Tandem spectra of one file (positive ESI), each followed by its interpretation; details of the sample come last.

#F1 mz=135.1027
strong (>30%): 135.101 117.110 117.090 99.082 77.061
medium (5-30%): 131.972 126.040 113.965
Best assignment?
Ion C6H15O3+, likely [M+H]+ of C6H14O3; structure open. (p = 0.80). RT = 0.9 min.
Peaks: 77.061 = C3H9O2+ loss of C3H6O; 99.082 = C6H11O+ loss of 2 H2O; 117.090 = C6H13O2+ loss of H2O; 135.101 = C6H15O3+ (precursor)
Possible structures for C6H14O3 [M+H]+ (probability): 3-methylpentane-1,2,4-triol, CC(O)C(C)C(O)CO: 7%; 1,1'-oxydi-2-propanol, CC(O)COCC(C)O: 6%; something else: 87%

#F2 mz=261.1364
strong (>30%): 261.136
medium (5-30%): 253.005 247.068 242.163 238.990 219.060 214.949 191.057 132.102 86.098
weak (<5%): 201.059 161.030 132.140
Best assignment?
Low-mass fragments fit 132.140 C7H18NO+, 86.098 C5H12N+. Formula: undetermined. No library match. RT = 1.2 min

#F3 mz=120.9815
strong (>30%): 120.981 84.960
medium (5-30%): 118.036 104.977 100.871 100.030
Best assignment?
Likely calcium adduct ion: CaCH5O4+. This scan alone may not settle the call. (p = 0.81). RT = 1.2 min

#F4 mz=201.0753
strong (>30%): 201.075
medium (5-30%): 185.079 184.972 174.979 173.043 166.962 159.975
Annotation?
Likely inorganic or metal-containing ion. This scan alone may not settle the call. (p = 0.78). RT = 1.1 min

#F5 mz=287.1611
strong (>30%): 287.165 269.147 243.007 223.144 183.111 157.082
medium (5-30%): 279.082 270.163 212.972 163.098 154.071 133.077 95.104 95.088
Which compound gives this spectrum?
Mass differences fit CH2O2 + H2O to 223.144. Formula: undetermined. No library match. RT = 1.1 min

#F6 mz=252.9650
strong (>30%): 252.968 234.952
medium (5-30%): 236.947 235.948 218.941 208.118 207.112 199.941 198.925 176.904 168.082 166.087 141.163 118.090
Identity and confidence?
Likely inorganic or metal-containing ion. (p = 0.80). RT = 1.1 min

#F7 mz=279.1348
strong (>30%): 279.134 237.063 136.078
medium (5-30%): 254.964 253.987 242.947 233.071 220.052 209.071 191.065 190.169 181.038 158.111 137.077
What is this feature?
Best ion formula, uncertain: C14H19N2O4+. This scan alone may not settle the call. Much of the strong signal is not assigned to this ion. RT = 1.1 min

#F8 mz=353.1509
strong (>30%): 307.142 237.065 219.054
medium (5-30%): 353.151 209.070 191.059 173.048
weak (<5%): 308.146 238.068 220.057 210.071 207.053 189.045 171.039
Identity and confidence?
Best ion formula, uncertain: C20H21N2O4+. This scan alone may not settle the call. (p = 0.70). RT = 0.8 min.
Peaks: 191.059 = C13H7N2+ loss of C7H14O4; 209.070 = C13H9N2O+ loss of C7H12O3; 237.065 = C14H9N2O2+ loss of C6H12O2; 307.142 = C19H19N2O2+ loss of CH2O2; 353.151 = C20H21N2O4+ (precursor)

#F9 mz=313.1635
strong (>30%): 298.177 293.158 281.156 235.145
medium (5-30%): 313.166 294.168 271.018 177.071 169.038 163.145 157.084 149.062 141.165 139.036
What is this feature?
Mass differences fit HF to 293.158. Low-mass fragments fit 141.165 C10H21+. Formula: undetermined. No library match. RT = 1.0 min

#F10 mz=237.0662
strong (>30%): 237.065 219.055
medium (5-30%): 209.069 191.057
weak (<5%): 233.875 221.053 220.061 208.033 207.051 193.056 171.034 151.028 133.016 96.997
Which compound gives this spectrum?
Ion C14H9N2O2+, likely [M+H]+ of C14H8N2O2; structure open. This scan alone may not settle the call. (p = 0.83). RT = 0.8 min.
Peaks: 209.069 = C13H9N2O+ loss of CO; 237.065 = C14H9N2O2+ (precursor)
Possible structures for C14H8N2O2 [M+H]+ (probability): O=c1[nH]c2cc3c4c(cccc4c2[nH]c1=O)C=C3: 22%; O=c1ccc2nc(O)cc3c4ccccc4n1c23: 9%; O=c1cccc(C#CC#Cc2cccc(=O)[nH]2)[nH]1: 7%; something else: 62%

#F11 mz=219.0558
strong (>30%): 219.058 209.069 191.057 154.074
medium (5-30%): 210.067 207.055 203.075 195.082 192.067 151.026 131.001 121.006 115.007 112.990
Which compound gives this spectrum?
Best ion formula, uncertain: C14H7N2O+. Another ion of the same compound would help confirm this. Much of the strong signal is not assigned to this ion. RT = 1.0 min

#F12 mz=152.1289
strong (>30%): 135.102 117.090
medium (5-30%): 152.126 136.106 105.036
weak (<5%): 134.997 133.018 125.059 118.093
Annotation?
Ion C6H18NO3+, likely [M+NH4]+ of C6H14O3; structure open. Likely class: Organooxygen compounds. (p = 0.81). RT = 0.9 min.
Peaks: 117.090 = C6H13O2+ loss of H2O + NH3; 135.102 = C6H15O3+ loss of NH3; 152.126 = C6H18NO3+ (precursor)
Possible structures for C6H14O3 [M+NH4]+ (probability): 1,1'-oxydi-2-propanol, CC(O)COCC(C)O: 17%; poly(propylene glycol) macromolecule, CC(O)COC(C)CO: 12%; 3-(3-hydroxypropoxy)propan-1-ol, OCCCOCCCO: 7%; something else: 64%

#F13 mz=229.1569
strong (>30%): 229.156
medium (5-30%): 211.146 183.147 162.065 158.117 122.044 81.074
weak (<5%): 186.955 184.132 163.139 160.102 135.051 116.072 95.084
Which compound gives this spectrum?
Best ion formula, uncertain: C11H21N2O3+. This scan alone may not settle the call. RT = 0.9 min

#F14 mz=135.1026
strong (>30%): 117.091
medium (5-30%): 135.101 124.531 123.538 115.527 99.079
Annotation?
Ion C6H15O3+, likely [M+H]+ of C6H14O3; structure open. This scan alone may not settle the call. (p = 0.91). RT = 0.8 min.
Peaks: 99.079 = C6H11O+ loss of 2 H2O; 117.091 = C6H13O2+ loss of H2O; 135.101 = C6H15O3+ (precursor)
Possible structures for C6H14O3 [M+H]+ (probability): Trimethylolpropane, CCC(CO)(CO)CO: 15%; 1,1'-oxydi-2-propanol, CC(O)COCC(C)O: 5%; something else: 80%

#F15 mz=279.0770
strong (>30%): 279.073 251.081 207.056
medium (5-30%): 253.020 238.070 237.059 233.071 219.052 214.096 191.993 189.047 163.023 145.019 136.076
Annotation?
Best ion formula, uncertain: C16H11N2O3+. This scan alone may not settle the call. (p = 0.72). RT = 0.8 min.
Peaks: 207.056 = C13H7N2O+ loss of C3H4O2; 233.071 = C15H9N2O+ loss of CH2O2; 251.081 = C15H11N2O2+ loss of CO

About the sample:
Organism: Homo sapiens
MS platform: maXis
This injection: clinical group: healthy; method: C18 reverse phase, ESI positive, maXis; material: facial skin swab; extract: ethanol-water 1:1
Study: Shiseido skin samples
Keywords: skin, beauty products
